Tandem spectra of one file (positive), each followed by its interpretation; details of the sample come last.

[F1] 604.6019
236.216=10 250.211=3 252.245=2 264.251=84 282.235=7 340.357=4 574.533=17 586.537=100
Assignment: Composition C40H78NO2+; not identified further. A better scan would help confirm this. Much of the strong signal is not assigned to this ion. Retention 1467 s.

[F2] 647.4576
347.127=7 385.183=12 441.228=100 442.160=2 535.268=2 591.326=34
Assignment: Composition C42H64O3P+; not identified further. A better scan would help confirm this. Retention 1470 s.

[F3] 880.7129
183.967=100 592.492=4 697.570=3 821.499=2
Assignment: Ion formula probably C52H99NO7P+. A better scan would help confirm this. Much of the strong signal is not assigned to this ion. Retention 1455 s.

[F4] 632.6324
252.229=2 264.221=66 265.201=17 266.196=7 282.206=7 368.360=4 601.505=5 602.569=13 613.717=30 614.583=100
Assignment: Composition C42H82NO2+; not identified further. A better scan would help confirm this. Much of the strong signal is not assigned to this ion. Retention 1465 s.

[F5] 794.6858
264.215=62 368.309=4 602.539=5 614.500=100 [C35H68NO7+] 616.541=16 [C40H72O4+•] 632.518=29
Assignment: Likely formula C48H93NO8 ([M+H-H2O]+, ion C48H92NO7+). Class: Sphingolipids. A better scan would help confirm this. Retention 1463 s.

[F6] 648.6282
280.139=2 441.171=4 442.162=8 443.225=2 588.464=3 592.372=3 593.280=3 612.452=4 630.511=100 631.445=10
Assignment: Composition C42H82NO3+; not identified further. A better scan would help confirm this. Much of the strong signal is not assigned to this ion. Retention 1466 s.

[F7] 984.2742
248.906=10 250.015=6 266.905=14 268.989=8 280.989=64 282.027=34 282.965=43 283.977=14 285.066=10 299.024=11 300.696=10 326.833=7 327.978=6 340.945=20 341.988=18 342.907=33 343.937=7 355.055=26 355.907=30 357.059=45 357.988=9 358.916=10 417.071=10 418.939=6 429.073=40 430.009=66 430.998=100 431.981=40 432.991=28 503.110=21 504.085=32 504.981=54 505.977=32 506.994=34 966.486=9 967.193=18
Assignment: Reads as siloxane background ion. A better scan would help confirm this. Retention 1474 s.

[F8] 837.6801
146.982=11 [C2H5NaO4P+] 614.624=2 632.635=2 654.616=100 778.609=47 [C44H86NNaO6P+] 837.684=4 [C47H95N2NaO6P+ (precursor)]
Assignment: Probably SM 42:1;O2, C47H95N2O6P, as [M+Na]+. Retention 1460 s.

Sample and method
Organism or sample type: Homo sapiens
MS platform: LTQ Velos ETD
Material: blood plasma
Method: LC-MS/MS lipidomics positive mode
Clinical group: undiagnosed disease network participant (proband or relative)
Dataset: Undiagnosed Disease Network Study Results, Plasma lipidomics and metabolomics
